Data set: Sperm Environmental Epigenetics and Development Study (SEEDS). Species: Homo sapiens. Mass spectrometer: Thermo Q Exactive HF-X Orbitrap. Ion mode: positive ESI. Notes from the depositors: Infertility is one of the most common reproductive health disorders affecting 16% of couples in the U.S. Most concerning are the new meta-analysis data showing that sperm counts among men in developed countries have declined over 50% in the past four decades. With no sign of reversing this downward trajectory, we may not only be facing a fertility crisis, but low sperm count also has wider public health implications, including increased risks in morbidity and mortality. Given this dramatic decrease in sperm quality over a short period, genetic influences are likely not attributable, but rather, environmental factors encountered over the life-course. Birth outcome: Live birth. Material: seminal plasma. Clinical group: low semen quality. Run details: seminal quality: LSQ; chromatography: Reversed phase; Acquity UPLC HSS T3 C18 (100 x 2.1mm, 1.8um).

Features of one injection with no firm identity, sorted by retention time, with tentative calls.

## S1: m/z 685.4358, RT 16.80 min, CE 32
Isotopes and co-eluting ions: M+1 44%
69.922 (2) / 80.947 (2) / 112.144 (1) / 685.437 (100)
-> The ion is C42H63NaO4P+. Another ion of the same compound would help confirm this.

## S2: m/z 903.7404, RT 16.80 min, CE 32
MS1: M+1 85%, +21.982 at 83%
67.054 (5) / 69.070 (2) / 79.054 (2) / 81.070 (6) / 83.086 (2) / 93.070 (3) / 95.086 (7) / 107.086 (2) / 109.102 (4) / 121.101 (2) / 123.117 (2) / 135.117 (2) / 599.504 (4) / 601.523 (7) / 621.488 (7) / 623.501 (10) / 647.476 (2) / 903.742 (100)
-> Ion C57H100NaO6+, likely [M+Na]+ of C57H100O6; structure open. Likely class: Glycerolipids. A better scan would help confirm this.
Peak assignments: 903.742 precursor | 623.501 C39H68NaO4+ | 599.504 C39H67O4+ | 135.117 C10H15+ | 123.117 C9H15+ | 121.101 C9H13+ | 109.102 C8H13+ | 107.086 C8H11+ | 95.086 C7H11+ | 93.070 C7H9+ | 83.086 C6H11+ | 81.070 C6H9+ | 79.054 C6H7+ | 69.070 C5H9+ | 67.054 C5H7+

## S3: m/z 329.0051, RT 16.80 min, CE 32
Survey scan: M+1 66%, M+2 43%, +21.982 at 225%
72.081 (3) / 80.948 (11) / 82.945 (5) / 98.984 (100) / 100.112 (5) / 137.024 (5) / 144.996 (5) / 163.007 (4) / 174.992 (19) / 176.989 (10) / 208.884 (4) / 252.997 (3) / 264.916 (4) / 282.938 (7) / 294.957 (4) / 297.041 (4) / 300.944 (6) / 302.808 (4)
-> Likely inorganic or metal-containing ion.

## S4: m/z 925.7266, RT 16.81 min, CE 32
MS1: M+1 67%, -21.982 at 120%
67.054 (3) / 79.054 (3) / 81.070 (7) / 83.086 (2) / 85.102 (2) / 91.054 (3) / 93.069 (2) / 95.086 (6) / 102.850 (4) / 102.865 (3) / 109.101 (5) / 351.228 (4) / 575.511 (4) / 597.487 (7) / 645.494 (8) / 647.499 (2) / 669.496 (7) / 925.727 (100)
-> The ion is C59H98NaO6+. Likely class: Glycerolipids.
Peak assignments: 925.727 precursor | 109.101 C8H13+ | 95.086 C7H11+ | 93.069 C7H9+ | 91.054 C7H7+ | 85.102 C6H13+ | 83.086 C6H11+ | 81.070 C6H9+ | 79.054 C6H7+ | 67.054 C5H7+

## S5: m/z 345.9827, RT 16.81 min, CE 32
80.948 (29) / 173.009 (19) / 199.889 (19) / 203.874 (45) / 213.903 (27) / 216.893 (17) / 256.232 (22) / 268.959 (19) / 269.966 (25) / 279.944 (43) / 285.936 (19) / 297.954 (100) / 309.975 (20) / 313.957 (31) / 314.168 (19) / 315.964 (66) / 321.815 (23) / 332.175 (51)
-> Likely inorganic or metal-containing ion. The spectrum may be mixed.

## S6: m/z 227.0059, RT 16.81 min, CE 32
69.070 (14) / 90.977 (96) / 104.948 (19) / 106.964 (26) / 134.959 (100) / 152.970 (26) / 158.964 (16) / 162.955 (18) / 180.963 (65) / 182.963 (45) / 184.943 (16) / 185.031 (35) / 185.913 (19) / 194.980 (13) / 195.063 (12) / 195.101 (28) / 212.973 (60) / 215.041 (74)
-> Likely inorganic or metal-containing ion. The spectrum may be mixed.

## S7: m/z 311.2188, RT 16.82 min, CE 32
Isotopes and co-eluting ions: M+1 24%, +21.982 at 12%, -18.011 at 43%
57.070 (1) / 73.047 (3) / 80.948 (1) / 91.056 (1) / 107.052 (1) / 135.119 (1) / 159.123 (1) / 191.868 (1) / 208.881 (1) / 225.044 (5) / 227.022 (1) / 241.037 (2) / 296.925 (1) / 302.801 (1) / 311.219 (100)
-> Probably not a sample metabolite as such: magnesium adduct ion, MgC18H32ONa+.

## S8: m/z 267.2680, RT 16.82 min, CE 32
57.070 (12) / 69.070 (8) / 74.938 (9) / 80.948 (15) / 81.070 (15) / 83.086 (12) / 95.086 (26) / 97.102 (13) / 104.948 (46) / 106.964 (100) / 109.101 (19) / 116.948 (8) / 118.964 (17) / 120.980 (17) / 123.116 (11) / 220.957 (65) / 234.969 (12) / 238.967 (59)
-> Best ion formula, uncertain: C18H35O+. Much of the strong signal is not assigned to this ion. The spectrum may be mixed.

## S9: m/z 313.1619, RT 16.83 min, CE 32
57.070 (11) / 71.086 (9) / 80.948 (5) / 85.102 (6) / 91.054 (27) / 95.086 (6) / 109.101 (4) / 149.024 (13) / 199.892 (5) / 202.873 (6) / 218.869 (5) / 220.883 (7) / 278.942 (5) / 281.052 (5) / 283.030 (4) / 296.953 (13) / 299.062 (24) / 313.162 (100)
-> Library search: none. No formula scored well. Small ions: 109.101 C8H13+, 95.086 C7H11+, 91.054 C7H7+, 85.102 C6H13+, 71.086 C5H11+, 57.070 C4H9+. The spectrum may be mixed.

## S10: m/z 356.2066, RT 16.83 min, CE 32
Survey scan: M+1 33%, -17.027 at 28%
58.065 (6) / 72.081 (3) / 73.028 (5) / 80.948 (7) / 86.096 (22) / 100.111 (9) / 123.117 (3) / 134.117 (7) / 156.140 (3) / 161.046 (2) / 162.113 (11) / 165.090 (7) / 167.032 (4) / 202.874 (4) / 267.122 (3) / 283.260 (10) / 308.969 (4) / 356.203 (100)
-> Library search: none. No formula scored well. Small ions: 162.113 C7H16NO3+, 123.117 C9H15+, 86.096 C5H12N+, 73.028 C3H5O2+, 72.081 C4H10N+, 58.065 C3H8N+.

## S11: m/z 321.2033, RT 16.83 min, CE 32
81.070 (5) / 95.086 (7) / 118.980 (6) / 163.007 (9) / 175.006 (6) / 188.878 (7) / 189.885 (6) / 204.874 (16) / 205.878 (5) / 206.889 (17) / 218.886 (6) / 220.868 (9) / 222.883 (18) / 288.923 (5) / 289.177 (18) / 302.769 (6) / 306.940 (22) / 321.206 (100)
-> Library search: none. No formula scored well. Losses from the precursor: CH4O to 289.177. Small ions: 95.086 C7H11+, 81.070 C6H9+. The spectrum may be mixed.

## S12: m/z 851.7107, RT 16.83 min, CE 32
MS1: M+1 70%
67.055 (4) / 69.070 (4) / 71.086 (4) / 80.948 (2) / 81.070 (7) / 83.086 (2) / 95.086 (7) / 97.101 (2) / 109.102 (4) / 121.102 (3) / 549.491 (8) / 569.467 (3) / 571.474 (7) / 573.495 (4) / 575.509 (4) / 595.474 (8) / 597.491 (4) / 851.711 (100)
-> The ion is C53H96NaO6+. Likely class: Glycerolipids.
Peak assignments: 851.711 precursor | 597.491 C39H65O4+ | 571.474 C37H63O4+ | 121.102 C9H13+ | 109.102 C8H13+ | 97.101 C7H13+ | 95.086 C7H11+ | 83.086 C6H11+ | 81.070 C6H9+ | 71.086 C5H11+ | 69.070 C5H9+ | 67.055 C5H7+

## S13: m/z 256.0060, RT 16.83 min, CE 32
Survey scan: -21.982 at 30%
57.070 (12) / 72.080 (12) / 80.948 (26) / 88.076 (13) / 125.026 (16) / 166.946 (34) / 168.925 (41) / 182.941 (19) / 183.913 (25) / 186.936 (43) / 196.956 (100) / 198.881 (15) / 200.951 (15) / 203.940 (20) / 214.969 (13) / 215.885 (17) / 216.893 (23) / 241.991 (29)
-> Likely inorganic or metal-containing ion.

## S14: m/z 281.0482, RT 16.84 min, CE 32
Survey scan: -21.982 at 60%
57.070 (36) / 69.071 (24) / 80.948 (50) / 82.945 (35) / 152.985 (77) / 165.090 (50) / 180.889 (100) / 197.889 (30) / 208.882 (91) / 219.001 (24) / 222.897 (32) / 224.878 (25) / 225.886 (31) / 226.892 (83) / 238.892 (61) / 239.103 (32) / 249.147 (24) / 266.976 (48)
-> Likely inorganic or metal-containing ion.

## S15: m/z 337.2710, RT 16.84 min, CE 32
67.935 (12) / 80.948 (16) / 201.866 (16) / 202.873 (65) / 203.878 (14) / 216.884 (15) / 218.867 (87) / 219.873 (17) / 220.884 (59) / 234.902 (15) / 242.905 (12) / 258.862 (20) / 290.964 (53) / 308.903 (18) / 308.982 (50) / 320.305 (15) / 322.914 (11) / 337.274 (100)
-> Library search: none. No formula scored well. The spectrum may be mixed.

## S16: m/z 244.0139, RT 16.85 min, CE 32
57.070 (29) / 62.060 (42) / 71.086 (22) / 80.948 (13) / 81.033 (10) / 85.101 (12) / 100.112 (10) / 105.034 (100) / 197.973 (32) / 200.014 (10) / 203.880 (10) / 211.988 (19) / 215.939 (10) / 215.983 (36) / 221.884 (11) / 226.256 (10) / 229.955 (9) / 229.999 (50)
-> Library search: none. No formula scored well. Losses from the precursor: C2H4 to 215.983, C2H6O to 197.973. Small ions: 62.060 C2H8NO+. The spectrum may be mixed.

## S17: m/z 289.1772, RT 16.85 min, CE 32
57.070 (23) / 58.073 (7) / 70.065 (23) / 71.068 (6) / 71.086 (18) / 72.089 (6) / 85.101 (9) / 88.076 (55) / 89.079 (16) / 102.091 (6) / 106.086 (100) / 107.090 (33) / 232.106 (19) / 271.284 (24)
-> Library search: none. No formula scored well. Small ions: 106.086 C4H12NO2+, 88.076 C4H10NO+, 85.101 C6H13+, 71.086 C5H11+, 70.065 C4H8N+, 57.070 C4H9+. The spectrum may be mixed.

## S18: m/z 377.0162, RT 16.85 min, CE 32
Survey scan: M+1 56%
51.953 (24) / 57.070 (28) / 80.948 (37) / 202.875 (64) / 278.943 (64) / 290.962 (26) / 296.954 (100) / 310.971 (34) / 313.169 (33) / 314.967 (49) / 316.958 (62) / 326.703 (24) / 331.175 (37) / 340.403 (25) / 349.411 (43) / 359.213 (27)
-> Likely inorganic or metal-containing ion.

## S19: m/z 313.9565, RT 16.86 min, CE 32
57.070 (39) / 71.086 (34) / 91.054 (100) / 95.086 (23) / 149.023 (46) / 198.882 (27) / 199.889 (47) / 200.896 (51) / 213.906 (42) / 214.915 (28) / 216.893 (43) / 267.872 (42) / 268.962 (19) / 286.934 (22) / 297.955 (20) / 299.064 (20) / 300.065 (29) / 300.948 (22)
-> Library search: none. No formula scored well. Small ions: 95.086 C7H11+, 91.054 C7H7+, 71.086 C5H11+, 57.070 C4H9+. The spectrum may be mixed.

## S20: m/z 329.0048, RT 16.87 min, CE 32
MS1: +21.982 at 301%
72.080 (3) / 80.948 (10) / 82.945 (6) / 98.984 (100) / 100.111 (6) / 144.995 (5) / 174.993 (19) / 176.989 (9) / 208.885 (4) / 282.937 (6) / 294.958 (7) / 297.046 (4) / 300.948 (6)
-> Likely inorganic or metal-containing ion.

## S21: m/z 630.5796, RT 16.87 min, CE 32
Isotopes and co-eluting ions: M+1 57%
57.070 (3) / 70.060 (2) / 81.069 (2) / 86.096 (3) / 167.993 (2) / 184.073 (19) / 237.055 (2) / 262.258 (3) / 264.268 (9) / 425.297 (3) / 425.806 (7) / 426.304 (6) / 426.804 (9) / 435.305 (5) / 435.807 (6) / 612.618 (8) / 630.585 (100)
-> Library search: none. No formula scored well. Small ions: 86.096 C5H12N+, 57.070 C4H9+.

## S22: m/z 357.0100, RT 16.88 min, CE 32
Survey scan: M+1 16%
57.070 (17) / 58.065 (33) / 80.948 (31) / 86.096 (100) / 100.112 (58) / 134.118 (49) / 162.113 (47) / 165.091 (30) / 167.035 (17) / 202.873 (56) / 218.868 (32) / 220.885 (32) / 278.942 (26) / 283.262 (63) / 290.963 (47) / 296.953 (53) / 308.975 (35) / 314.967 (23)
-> Likely inorganic or metal-containing ion.

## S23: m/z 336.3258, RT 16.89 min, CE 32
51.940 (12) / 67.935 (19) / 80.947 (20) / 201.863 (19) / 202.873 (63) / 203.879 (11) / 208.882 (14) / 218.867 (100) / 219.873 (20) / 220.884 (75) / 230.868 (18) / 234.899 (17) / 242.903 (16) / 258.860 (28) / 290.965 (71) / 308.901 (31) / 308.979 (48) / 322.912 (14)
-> The ion is C22H42NO+. A better scan would help confirm this. Much of the strong signal is not assigned to this ion.

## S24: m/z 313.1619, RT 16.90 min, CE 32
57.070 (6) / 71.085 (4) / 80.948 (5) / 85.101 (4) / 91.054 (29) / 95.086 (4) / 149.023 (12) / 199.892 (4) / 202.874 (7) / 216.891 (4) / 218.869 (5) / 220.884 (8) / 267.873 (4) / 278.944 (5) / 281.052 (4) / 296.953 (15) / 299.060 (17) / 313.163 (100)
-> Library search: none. No formula scored well. Small ions: 95.086 C7H11+, 91.054 C7H7+, 85.101 C6H13+, 71.085 C5H11+, 57.070 C4H9+. The spectrum may be mixed.

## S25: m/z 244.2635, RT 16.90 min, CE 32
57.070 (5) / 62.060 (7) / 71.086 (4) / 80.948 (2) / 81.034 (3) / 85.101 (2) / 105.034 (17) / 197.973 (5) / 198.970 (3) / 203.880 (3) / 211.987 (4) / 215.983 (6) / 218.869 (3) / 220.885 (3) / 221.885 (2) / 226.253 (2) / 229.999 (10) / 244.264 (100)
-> Ion C15H34NO+, likely [M+H]+ of C15H33NO; structure open. The spectrum may be mixed.
